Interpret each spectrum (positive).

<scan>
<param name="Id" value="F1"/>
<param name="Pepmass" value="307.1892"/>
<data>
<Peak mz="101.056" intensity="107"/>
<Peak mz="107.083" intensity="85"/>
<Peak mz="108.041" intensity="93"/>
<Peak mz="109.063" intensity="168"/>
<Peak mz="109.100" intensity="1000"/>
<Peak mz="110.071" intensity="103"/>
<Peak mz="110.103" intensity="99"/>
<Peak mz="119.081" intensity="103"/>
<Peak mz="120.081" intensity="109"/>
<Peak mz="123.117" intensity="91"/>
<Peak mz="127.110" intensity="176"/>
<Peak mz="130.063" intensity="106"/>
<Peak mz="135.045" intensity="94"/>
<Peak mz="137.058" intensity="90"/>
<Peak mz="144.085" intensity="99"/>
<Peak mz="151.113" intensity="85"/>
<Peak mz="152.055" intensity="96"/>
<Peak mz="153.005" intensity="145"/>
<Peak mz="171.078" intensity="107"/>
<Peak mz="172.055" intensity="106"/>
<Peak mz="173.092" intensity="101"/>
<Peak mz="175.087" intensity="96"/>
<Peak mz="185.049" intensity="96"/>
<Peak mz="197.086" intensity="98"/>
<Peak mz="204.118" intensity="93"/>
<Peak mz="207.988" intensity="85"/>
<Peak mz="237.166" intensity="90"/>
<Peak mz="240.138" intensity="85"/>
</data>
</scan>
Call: Fragments with one fitting formula: 123.117 C9H15+, 120.081 C8H10N+, 119.081 C4H11N2O2+. Retention time: 250 s.

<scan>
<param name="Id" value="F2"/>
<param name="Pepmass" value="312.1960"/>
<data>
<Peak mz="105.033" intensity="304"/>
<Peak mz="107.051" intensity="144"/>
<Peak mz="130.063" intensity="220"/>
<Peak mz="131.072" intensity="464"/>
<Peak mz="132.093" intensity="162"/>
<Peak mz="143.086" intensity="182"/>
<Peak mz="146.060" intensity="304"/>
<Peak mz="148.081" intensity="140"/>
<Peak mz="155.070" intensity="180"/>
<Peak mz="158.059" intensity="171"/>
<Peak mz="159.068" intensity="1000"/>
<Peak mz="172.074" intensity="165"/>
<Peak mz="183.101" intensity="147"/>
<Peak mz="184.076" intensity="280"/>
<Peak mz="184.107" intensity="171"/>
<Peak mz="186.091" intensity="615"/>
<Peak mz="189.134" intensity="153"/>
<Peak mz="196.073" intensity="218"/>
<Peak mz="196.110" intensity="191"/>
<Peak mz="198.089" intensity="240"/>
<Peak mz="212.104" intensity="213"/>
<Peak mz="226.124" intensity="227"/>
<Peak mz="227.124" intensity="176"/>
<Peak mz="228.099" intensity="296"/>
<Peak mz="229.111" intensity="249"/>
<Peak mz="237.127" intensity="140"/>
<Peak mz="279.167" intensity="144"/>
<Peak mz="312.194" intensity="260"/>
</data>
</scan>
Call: Ion C20H26NO2+, likely [M+H]+ of C20H25NO2; structure open. Retention time: 306 s.

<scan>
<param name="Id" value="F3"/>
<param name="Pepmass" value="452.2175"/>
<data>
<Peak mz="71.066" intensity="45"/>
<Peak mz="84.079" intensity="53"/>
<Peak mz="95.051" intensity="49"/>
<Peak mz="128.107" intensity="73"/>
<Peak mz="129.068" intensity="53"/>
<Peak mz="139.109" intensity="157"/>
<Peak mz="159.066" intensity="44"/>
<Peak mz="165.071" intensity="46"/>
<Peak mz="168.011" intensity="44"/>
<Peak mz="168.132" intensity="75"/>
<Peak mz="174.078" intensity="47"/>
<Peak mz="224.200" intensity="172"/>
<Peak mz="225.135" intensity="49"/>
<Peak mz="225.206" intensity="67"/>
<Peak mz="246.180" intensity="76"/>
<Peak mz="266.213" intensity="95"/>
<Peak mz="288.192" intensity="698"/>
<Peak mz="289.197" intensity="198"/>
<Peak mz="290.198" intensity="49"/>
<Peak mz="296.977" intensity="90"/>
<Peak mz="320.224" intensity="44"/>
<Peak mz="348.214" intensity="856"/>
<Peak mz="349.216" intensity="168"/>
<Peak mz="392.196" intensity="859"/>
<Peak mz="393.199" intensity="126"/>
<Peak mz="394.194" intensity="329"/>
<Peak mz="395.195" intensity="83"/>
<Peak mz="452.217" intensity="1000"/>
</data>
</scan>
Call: Mass differences fit C2H4O2 to 392.196. Fragments with one fitting formula: 128.107 C7H14NO+. Retention time: 341 s.

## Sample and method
Species named by the depositors: Porites
Mass spectrometer: maXis
Method: maXis QTOF
Study: Coral Interface Metabolomics
MassIVE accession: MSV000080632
